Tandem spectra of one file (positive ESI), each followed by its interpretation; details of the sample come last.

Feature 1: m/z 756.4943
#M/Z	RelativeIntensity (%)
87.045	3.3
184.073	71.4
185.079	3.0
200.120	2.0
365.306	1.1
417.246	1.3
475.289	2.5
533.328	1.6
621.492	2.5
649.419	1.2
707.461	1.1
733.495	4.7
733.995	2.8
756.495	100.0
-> Likely the lipid PC 36:8 (C44H72NO8P, [M+H-H2O]+). This scan alone may not settle the call. RT 10.3 min.
Peak formulas, by exact mass: m/z 87.045 C4H7O2+; m/z 756.495 C44H71NO7P+ precursor

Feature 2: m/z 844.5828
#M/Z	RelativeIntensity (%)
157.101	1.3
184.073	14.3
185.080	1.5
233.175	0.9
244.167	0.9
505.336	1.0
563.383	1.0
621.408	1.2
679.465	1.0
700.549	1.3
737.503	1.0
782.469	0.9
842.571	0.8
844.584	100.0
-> Ion formula probably C49H83NO8P+. This scan alone may not settle the call. RT 10.5 min.
Peak formulas, by exact mass: m/z 157.101 C12H13+; m/z 185.080 C9H13O4+; m/z 233.175 C12H25O4+; m/z 563.383 C33H56O5P+; m/z 844.584 C49H83NO8P+ precursor

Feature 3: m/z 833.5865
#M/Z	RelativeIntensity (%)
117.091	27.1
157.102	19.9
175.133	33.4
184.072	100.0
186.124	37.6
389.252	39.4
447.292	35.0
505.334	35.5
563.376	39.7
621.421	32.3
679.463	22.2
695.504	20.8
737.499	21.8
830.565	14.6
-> Small ions: 157.102 C12H13+. RT 10.6 min.

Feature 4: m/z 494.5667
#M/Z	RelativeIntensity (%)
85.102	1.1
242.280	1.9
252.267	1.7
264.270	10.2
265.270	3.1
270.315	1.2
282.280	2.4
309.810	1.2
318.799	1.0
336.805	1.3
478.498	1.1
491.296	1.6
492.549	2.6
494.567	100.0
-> Ion formula probably C34H72N+. RT 10.7 min.

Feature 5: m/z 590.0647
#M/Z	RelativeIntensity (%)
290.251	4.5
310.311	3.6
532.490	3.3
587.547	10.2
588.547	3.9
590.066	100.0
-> Likely inorganic or metal-containing ion. This scan alone may not settle the call. RT 10.8 min.

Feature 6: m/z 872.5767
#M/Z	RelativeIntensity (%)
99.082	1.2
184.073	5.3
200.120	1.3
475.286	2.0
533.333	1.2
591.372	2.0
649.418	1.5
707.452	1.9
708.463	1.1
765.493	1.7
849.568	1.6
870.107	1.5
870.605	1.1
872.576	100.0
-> Ion formula probably C50H83NO9P+. This scan alone may not settle the call. RT 10.9 min.

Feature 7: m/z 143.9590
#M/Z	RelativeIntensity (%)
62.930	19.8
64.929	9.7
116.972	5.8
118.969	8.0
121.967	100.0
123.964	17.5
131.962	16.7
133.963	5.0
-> Likely inorganic or metal-containing ion. RT 11.3 min.

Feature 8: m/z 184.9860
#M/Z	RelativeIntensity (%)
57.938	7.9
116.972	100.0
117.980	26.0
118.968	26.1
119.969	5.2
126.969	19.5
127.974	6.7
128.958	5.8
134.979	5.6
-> Likely inorganic or metal-containing ion. RT 11.3 min.

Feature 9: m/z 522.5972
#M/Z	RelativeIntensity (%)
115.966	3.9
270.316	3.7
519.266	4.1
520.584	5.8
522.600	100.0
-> Ion formula C36H76N+; adduct and structure open. RT 11.6 min.

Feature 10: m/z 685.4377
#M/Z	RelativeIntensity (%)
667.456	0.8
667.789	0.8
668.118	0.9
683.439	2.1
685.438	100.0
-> Ion formula C42H63NaO4P+; adduct and structure open. This ion alone may not settle the call. RT 11.8 min.

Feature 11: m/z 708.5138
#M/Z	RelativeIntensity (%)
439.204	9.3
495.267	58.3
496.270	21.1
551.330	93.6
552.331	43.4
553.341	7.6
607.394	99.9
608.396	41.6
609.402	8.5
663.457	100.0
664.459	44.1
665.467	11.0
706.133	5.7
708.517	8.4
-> Precursor loses C2H7N to 663.457. Tentative formulas, best first: C37H75NO9P+ 0.11. RT 11.8 min.

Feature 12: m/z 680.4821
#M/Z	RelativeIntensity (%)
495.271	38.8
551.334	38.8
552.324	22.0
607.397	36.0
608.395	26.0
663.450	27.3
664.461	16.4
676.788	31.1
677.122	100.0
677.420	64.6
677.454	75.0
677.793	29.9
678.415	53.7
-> Ion formula probably C42H67NO4P+. This scan alone may not settle the call. Some main peaks are unassigned, so the spectrum may be mixed. RT 11.9 min.

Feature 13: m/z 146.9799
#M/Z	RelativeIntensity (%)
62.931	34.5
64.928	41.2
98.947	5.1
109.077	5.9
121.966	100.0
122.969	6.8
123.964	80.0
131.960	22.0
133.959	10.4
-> Likely inorganic or metal-containing ion. RT 11.9 min.

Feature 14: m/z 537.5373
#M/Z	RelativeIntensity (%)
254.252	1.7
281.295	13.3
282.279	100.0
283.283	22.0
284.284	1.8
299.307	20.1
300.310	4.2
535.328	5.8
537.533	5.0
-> [M+H]+ of C34H68N2O2; a weak lead is N-[2-(hexadecanoylamino)ethyl]hexadecanamide, CCCCCCCCCCCCCCCC(=O)NCCNC(=O)CCCCCCCCCCCCCCC or something close to it. RT 12.0 min.
Possible structures for C34H68N2O2 [M+H]+ (probability): N-[2-(hexadecanoylamino)ethyl]hexadecanamide, CCCCCCCCCCCCCCCC(=O)NCCNC(=O)CCCCCCCCCCCCCCC, p=68%; other, p=32%
Peak formulas, by exact mass: m/z 281.295 C18H37N2+; m/z 282.279 C18H36NO+; m/z 299.307 C18H39N2O+; m/z 537.533 C34H69N2O2+ precursor

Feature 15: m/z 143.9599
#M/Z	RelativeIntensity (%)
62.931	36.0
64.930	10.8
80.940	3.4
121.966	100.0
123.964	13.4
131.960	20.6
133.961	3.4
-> Likely inorganic or metal-containing ion. RT 12.3 min.

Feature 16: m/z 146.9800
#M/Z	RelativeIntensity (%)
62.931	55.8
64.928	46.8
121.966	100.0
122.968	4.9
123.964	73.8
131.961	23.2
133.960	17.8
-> Likely inorganic or metal-containing ion. RT 12.4 min.

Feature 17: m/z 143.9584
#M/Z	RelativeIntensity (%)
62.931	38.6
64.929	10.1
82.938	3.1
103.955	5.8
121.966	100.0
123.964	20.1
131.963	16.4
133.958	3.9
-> Likely inorganic or metal-containing ion. RT 12.6 min.

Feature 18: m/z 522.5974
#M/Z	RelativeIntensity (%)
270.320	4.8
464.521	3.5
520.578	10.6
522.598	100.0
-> Ion formula C36H76N+; adduct and structure open. RT 12.7 min.

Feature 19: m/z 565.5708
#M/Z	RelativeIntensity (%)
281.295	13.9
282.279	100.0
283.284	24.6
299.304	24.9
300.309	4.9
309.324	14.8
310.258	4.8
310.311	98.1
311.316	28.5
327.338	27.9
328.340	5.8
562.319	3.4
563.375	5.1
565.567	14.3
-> [M+H]+ of C36H72N2O2; a weak lead is N-[2-(hexadecanoylamino)ethyl]octadecanamide, CCCCCCCCCCCCCCCCCC(=O)NCCNC(=O)CCCCCCCCCCCCCCC or something close to it. Likely class: Fatty Acyls. RT 13.1 min.
Possible structures for C36H72N2O2 [M+H]+ (probability): N-[2-(hexadecanoylamino)ethyl]octadecanamide, CCCCCCCCCCCCCCCCCC(=O)NCCNC(=O)CCCCCCCCCCCCCCC, p=64%; other, p=36%
Peak formulas, by exact mass: m/z 281.295 C18H37N2+; m/z 282.279 C18H36NO+; m/z 299.304 C18H39N2O+; m/z 309.324 C20H41N2+; m/z 310.311 C20H40NO+; m/z 327.338 C20H43N2O+; m/z 565.567 C36H73N2O2+ precursor

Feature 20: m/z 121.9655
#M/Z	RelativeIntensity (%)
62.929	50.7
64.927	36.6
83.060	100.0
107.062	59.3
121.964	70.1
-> Likely inorganic or metal-containing ion. This scan alone may not settle the call. RT 13.1 min.

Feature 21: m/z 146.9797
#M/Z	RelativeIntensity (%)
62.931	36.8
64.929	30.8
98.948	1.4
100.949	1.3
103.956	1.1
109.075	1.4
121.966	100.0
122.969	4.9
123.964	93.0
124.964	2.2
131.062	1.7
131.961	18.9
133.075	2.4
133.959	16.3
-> Likely inorganic or metal-containing ion. RT 13.1 min.

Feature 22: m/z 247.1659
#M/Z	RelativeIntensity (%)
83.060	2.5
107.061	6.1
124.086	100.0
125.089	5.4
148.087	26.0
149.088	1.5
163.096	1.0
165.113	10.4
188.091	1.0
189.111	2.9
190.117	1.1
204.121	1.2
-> Ion formula probably C12H19N6+. RT 13.2 min.
Peak formulas, by exact mass: m/z 107.061 C6H7N2+; m/z 124.086 C6H10N3+; m/z 148.087 C8H10N3+ loss of C4H9N3; m/z 165.113 C8H13N4+ loss of C4H6N2

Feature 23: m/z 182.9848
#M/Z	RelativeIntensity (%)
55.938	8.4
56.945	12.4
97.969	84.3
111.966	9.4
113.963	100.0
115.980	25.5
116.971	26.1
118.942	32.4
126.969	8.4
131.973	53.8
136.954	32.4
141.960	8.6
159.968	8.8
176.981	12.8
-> Likely inorganic or metal-containing ion. RT 13.4 min.

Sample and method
Source given for the study: food metagenome
Instrument: maXis
Extract: ethanol-water (19:1)
Setting: solid material, frozen
Material: Trout_raw
Method: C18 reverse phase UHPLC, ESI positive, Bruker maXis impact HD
Study: GFOP - Food - Beverage - Data set 1
MassIVE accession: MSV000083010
